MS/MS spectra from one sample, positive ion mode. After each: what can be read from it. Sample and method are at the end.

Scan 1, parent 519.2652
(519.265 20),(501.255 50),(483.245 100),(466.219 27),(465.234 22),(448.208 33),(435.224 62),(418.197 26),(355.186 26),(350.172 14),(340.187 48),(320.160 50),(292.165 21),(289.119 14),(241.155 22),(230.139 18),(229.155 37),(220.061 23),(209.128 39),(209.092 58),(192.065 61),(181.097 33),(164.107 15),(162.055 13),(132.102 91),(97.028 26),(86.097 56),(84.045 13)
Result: Likely formula C22H38N4O10 ([M+H]+, ion C22H39N4O10+). (p = 0.75). RT = 1.0 min.
Peaks:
84.045 C4H6NO+
86.097 C5H12N+
97.028 C5H5O2+
132.102 C6H14NO2+
162.055 C9H8NO2+
164.107 C10H14NO+
181.097 C9H13N2O2+
192.065 C10H10NO3+
209.092 C10H13N2O3+
209.128 C11H17N2O2+
220.061 C11H10NO4+
229.155 C11H21N2O3+
230.139 C11H20NO4+
241.155 C12H21N2O3+
292.165 C15H22N3O3+
320.160 C18H24O5+•
340.187 C16H26N3O5+ loss of C6H13NO5
350.172 C19H26O6+•
355.186 C17H27N2O6+ loss of C5H12N2O4
418.197 C21H28N3O6+ loss of CH11NO4
448.208 C22H30N3O7+ loss of H9NO3
465.234 C22H33N4O7+ loss of 3 H2O
466.219 C22H32N3O8+ loss of 2 H2O + NH3
483.245 C22H35N4O8+ loss of 2 H2O
501.255 C22H37N4O9+ loss of H2O
519.265 C22H39N4O10+ (precursor)

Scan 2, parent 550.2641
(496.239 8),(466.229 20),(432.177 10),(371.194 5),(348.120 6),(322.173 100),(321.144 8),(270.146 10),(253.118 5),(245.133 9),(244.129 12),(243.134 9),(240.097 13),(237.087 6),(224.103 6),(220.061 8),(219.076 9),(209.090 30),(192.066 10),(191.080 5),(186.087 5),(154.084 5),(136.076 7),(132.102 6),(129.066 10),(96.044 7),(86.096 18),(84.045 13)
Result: By mass alone: 129.066 C5H9N2O2+, 86.096 C5H12N+, 84.045 C4H6NO+. No formula scored well. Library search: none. RT = 1.0 min

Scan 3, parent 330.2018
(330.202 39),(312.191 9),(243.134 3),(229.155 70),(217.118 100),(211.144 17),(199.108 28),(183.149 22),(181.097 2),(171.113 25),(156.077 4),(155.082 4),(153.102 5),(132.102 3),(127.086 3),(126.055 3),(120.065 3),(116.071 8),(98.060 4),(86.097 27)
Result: Likely formula C15H27N3O5 ([M+H]+, ion C15H28N3O5+). (p = 1.00). RT = 1.1 min.
Peaks:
86.097 C5H12N+
98.060 C5H8NO+
116.071 C5H10NO2+
153.102 C8H13N2O+ loss of C7H15NO4
155.082 C7H11N2O2+ loss of C8H17NO3
171.113 C8H15N2O2+ loss of C7H13NO3
183.149 C10H19N2O+ loss of C5H9NO4
199.108 C9H15N2O3+ loss of C6H13NO2
211.144 C11H19N2O2+ loss of C4H9NO3
217.118 C9H17N2O4+ loss of C6H11NO
229.155 C11H21N2O3+ loss of C4H7NO2
312.191 C15H26N3O4+ loss of H2O
330.202 C15H28N3O5+ (precursor)
Possible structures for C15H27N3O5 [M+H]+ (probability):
0.20 Thr-Pro-Ile, CCC(C)C(NC(=O)C1CCCN1C(=O)C(N)C(C)O)C(=O)O
0.04 Thr-Pro-Leu, CC(C)CC(NC(=O)C1CCCN1C(=O)C(N)C(C)O)C(=O)O
0.76 other

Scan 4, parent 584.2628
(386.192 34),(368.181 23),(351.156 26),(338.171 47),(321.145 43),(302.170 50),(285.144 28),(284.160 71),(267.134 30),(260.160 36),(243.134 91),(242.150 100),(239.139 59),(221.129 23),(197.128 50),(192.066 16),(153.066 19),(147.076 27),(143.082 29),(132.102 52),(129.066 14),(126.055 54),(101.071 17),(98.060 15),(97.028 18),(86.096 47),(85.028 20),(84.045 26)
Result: Mass differences fit C12H20O10 to 260.160. By mass alone: 147.076 C5H11N2O3+, 101.071 C4H9N2O+, 98.060 C5H8NO+, 86.096 C5H12N+, 85.028 C4H5O2+, 84.045 C4H6NO+. No formula scored well. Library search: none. RT = 1.1 min

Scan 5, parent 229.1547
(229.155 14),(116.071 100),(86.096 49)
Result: Likely formula C11H20N2O3 ([M+H]+, ion C11H21N2O3+). Likely class: Carboxylic acids and derivatives. (p = 0.99). RT = 1.1 min.
Peaks:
86.096 C5H12N+ loss of C6H9NO3
116.071 C5H10NO2+ loss of C6H11NO
229.155 C11H21N2O3+ (precursor)
Possible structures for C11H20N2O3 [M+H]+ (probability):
0.29 H-Ile-Pro-OH, CCC(C)C(N)C(=O)N1CCCC1C(=O)O
0.17 Leucylproline, CC(C)CC(N)C(=O)N1CCCC1C(=O)O
0.54 other

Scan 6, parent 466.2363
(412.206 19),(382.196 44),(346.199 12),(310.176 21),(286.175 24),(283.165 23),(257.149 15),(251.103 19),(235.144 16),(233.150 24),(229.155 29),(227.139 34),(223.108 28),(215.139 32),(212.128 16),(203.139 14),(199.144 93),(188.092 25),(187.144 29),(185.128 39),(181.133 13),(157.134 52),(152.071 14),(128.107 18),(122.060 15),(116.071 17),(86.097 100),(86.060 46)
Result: Mass differences fit 3 H2O to 412.206. By mass alone: 152.071 C8H10NO2+, 116.071 C5H10NO2+, 86.097 C5H12N+, 86.060 C4H8NO+. Ranked ion formulas (unconfirmed): C23H36N3O5S+ (score 0.17, explains 100%). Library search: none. RT = 1.1 min

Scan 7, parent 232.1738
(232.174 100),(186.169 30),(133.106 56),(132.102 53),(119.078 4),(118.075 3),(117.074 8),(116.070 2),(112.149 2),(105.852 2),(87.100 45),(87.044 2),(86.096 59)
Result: Ion formula C11H23N2O3+; adduct and structure open. The selected precursor is its M+1 isotope peak. RT = 1.1 min

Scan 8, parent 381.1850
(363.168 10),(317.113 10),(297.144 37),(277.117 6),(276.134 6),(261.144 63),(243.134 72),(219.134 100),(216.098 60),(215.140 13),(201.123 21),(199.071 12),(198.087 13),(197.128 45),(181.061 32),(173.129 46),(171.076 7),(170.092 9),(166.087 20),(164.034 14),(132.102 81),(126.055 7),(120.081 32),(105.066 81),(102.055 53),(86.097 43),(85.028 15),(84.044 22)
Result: Likely formula C15H28N2O9 ([M+H]+, ion C15H29N2O9+). A better scan would help confirm this. (p = 0.82). RT = 1.1 min.
Peaks:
84.044 C4H6NO+
85.028 C4H5O2+
86.097 C5H12N+
102.055 C4H8NO2+
105.066 C3H9N2O2+
120.081 C8H10N+
126.055 C6H8NO2+
132.102 C6H14NO2+
164.034 C8H6NO3+
166.087 C9H12NO2+
171.076 C7H11N2O3+
173.129 C8H17N2O2+
181.061 C8H9N2O3+
197.128 C10H17N2O2+ loss of C5H12O7
199.071 C8H11N2O4+ loss of C7H18O5
201.123 C9H17N2O3+ loss of C6H12O6
215.140 C10H19N2O3+ loss of C5H10O6
219.134 C9H19N2O4+ loss of C6H10O5
243.134 C11H19N2O4+ loss of C4H10O5
261.144 C11H21N2O5+ loss of C4H8O4
277.117 C14H17N2O4+ loss of CH12O5
297.144 C14H21N2O5+ loss of CH8O4

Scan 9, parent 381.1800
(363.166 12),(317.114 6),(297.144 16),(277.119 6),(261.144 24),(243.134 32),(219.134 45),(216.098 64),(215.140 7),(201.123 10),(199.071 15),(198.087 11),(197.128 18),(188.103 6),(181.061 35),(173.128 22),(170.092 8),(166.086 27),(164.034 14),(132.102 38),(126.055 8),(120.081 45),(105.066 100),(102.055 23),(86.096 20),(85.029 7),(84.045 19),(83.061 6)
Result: Ranked ion formulas (unconfirmed): C14H29N4O6S+ (score 0.51, explains 97%). The first would be C14H28N4O6S as [M+H]+. If C14H29N4O6S+: fragments: 297.144 C14H21N2O5+, 261.144 C11H21N2O5+, 243.134 C11H19N2O4+, 219.134 C9H19N2O4+, 216.098 C8H14N3O4+, 215.140 C10H19N2O3+, 201.123 C9H17N2O3+, 199.071 C8H11N2O4+, 198.087 C8H12N3O3+, 197.128 C10H17N2O2+, 188.103 C7H14N3O3+, 181.061 C8H9N2O3+, 173.128 C8H17N2O2+, 170.092 C7H12N3O2+, 166.086 C9H12NO2+, 164.034 C8H6NO3+, 132.102 C6H14NO2+, 126.055 C6H8NO2+, 120.081 C8H10N+, 105.066 C3H9N2O2+, 102.055 C4H8NO2+, 86.096 C5H12N+, 85.029 C4H5O2+, 84.045 C4H6NO+, 83.061 C4H7N2+. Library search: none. RT = 1.1 min

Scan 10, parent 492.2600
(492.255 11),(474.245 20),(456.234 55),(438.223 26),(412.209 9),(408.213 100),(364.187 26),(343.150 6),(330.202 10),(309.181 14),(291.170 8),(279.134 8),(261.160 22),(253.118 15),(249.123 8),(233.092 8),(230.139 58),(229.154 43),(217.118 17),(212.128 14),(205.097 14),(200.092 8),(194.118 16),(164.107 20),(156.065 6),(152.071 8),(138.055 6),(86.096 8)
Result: By mass alone: 152.071 C8H10NO2+, 86.096 C5H12N+. No formula scored well. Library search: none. RT = 1.1 min

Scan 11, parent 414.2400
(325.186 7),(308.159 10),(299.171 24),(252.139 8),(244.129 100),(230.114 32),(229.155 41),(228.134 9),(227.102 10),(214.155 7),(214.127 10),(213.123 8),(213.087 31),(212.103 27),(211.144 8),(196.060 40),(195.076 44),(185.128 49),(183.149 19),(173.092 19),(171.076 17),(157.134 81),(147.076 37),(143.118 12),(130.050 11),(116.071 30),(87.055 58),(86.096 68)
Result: By mass alone: 173.092 C7H13N2O3+, 171.076 C7H11N2O3+, 147.076 C5H11N2O3+, 130.050 C5H8NO3+, 116.071 C5H10NO2+, 87.055 C3H7N2O+, 86.096 C5H12N+. Ranked ion formulas (unconfirmed): C23H32N3O4+ (score 0.08, explains 93%). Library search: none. RT = 1.2 min

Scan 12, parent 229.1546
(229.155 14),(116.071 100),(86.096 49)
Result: Likely formula C11H20N2O3 ([M+H]+, ion C11H21N2O3+). Likely class: Carboxylic acids and derivatives. (p = 0.99). RT = 1.2 min.
Peaks:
86.096 C5H12N+ loss of C6H9NO3
116.071 C5H10NO2+ loss of C6H11NO
229.155 C11H21N2O3+ (precursor)
Possible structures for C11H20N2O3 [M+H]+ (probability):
0.29 H-Ile-Pro-OH, CCC(C)C(N)C(=O)N1CCCC1C(=O)O
0.17 Leucylproline, CC(C)CC(N)C(=O)N1CCCC1C(=O)O
0.54 other

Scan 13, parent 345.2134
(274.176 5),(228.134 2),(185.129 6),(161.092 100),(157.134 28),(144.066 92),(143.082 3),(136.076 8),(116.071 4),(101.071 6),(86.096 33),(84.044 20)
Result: Likely formula C15H28N4O5 ([M+H]+, ion C15H29N4O5+). Likely class: Polypeptides. (p = 0.83). RT = 1.2 min.
Peaks:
84.044 C4H6NO+
86.096 C5H12N+
101.071 C4H9N2O+
136.076 C8H10NO+
144.066 C6H10NO3+
157.134 C8H17N2O+ loss of C7H12N2O4
161.092 C6H13N2O3+ loss of C9H16N2O2
185.129 C9H17N2O2+ loss of C6H12N2O3
274.176 C12H24N3O4+ loss of C3H5NO

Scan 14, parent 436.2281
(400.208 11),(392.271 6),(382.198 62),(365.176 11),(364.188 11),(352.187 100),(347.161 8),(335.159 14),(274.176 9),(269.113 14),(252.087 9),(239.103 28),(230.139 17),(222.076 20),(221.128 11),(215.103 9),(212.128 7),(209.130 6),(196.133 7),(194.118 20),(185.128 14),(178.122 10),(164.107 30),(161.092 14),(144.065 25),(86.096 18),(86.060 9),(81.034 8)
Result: Likely formula C18H33N3O9 ([M+H]+, ion C18H34N3O9+). (p = 0.76). RT = 1.2 min.
Peaks:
81.034 C5H5O+
86.060 C4H8NO+
86.096 C5H12N+
144.065 C6H10NO3+
161.092 C6H13N2O3+
164.107 C10H14NO+
178.122 C11H16NO+
185.128 C9H17N2O2+
194.118 C11H16NO2+
196.133 C11H18NO2+
209.130 C11H17N2O2+
212.128 C11H18NO3+
215.103 C9H15N2O4+
221.128 C12H17N2O2+
222.076 C11H12NO4+
230.139 C11H20NO4+
239.103 C11H15N2O4+ loss of C7H19NO5
274.176 C12H24N3O4+ loss of C6H10O5
335.159 C17H23N2O5+ loss of CH11NO4
347.161 C18H23N2O5+ loss of H11NO4
352.187 C17H26N3O5+ loss of CH8O4
364.188 C18H26N3O5+ loss of H8O4
382.198 C18H28N3O6+ loss of 3 H2O
400.208 C18H30N3O7+ loss of 2 H2O

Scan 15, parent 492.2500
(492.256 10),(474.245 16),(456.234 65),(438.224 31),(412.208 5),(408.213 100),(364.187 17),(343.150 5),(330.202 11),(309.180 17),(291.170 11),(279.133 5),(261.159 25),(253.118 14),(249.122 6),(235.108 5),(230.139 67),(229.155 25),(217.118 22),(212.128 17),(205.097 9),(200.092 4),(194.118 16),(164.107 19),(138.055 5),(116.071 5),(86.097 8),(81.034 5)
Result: By mass alone: 116.071 C5H10NO2+, 86.097 C5H12N+. No formula scored well. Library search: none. RT = 1.2 min

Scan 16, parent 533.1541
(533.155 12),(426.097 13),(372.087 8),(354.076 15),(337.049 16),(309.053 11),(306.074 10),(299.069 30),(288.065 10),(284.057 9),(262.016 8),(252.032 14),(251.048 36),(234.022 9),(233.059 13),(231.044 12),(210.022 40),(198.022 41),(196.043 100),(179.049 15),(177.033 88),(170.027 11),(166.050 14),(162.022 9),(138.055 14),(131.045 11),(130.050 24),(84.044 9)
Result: Likely formula C20H28N4O11S ([M+H]+, ion C20H29N4O11S+). Likely class: Carboxylic acids and derivatives. (p = 0.81). RT = 1.2 min.
Peaks:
84.044 C4H6NO+
130.050 C5H8NO3+
131.045 C4H7N2O3+
138.055 C7H8NO2+
162.022 C5H8NO3S+
166.050 C8H8NO3+
170.027 C7H8NO2S+
196.043 C9H10NO2S+
198.022 C8H8NO3S+
210.022 C9H8NO3S+
299.069 C12H15N2O5S+
306.074 C10H16N3O6S+
309.053 C13H13N2O5S+
337.049 C14H13N2O6S+ loss of C6H16N2O5
372.087 C14H18N3O7S+ loss of C6H11NO4
426.097 C17H20N3O8S+ loss of C3H9NO3
533.155 C20H29N4O11S+ (precursor)

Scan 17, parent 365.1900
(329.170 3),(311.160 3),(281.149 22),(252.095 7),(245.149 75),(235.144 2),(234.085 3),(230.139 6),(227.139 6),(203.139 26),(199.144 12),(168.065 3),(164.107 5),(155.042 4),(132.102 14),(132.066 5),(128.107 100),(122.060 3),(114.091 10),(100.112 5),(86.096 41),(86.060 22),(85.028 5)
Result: Likely formula C15H28N2O8 ([M+H]+, ion C15H29N2O8+). (p = 0.75). RT = 1.3 min.
Peaks:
85.028 C4H5O2+
86.060 C4H8NO+
86.096 C5H12N+
100.112 C6H14N+
114.091 C6H12NO+
128.107 C7H14NO+
132.066 C5H10NO3+
132.102 C6H14NO2+
164.107 C10H14NO+
199.144 C10H19N2O2+ loss of C5H10O6
203.139 C9H19N2O3+ loss of C6H10O5
227.139 C11H19N2O3+ loss of C4H10O5
230.139 C11H20NO4+ loss of C4H9NO4
245.149 C11H21N2O4+ loss of C4H8O4
281.149 C14H21N2O4+ loss of CH8O4

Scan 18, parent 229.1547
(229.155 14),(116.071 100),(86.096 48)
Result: Ion formula C11H21N2O3+; adduct and structure open. Likely class: Carboxylic acids and derivatives. Possibly formed in the source. (p = 1.00). RT = 1.3 min.
Peaks:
86.096 C5H12N+ loss of C6H9NO3
116.071 C5H10NO2+ loss of C6H11NO
229.155 C11H21N2O3+ (precursor)

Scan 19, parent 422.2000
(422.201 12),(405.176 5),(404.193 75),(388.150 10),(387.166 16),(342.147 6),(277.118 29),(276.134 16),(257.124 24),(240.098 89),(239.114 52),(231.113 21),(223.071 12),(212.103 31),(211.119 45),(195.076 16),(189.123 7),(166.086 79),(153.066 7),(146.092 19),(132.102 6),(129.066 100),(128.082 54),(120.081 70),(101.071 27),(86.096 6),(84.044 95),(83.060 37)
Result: [M+H]+ of C19H27N5O6; probably Gln-Gln-Phe, NC(=O)CCC(N)C(=O)NC(CCC(N)=O)C(=O)NC(Cc1ccccc1)C(=O)O or a near isomer. (p = 0.72). RT = 1.3 min.
Peaks:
83.060 C4H7N2+
84.044 C4H6NO+
86.096 C5H12N+
101.071 C4H9N2O+
120.081 C8H10N+
128.082 C5H10N3O+
129.066 C5H9N2O2+
132.102 C6H14NO2+
146.092 C5H12N3O2+
153.066 C7H9N2O2+
166.086 C9H12NO2+
189.123 C8H17N2O3+
195.076 C9H11N2O3+
211.119 C9H15N4O2+
212.103 C9H14N3O3+
223.071 C10H11N2O4+ loss of C9H17N3O2
231.113 C13H15N2O2+ loss of C6H13N3O4
239.114 C10H15N4O3+ loss of C9H13NO3
240.098 C10H14N3O4+ loss of C9H14N2O2
257.124 C10H17N4O4+ loss of C9H11NO2
276.134 C14H18N3O3+ loss of C5H10N2O3
277.118 C14H17N2O4+ loss of C5H11N3O2
342.147 C18H20N3O4+ loss of CH8N2O2
387.166 C19H23N4O5+ loss of H2O + NH3
404.193 C19H26N5O5+ loss of H2O
405.176 C19H25N4O6+ loss of NH3
422.201 C19H28N5O6+ (precursor)
Possible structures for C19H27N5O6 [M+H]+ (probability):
0.72 Gln-Gln-Phe, NC(=O)CCC(N)C(=O)NC(CCC(N)=O)C(=O)NC(Cc1ccccc1)C(=O)O
0.28 other

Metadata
Organism or sample type: Zea mays
MS platform: Q-Exactive
Preparation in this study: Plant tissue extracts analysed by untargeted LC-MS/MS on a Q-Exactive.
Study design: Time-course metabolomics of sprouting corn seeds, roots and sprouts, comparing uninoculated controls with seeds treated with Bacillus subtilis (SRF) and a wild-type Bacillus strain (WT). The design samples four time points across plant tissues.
Material: seed
Time: time point T1
Treatment: uninoculated control
Study: Corn Time Laps II
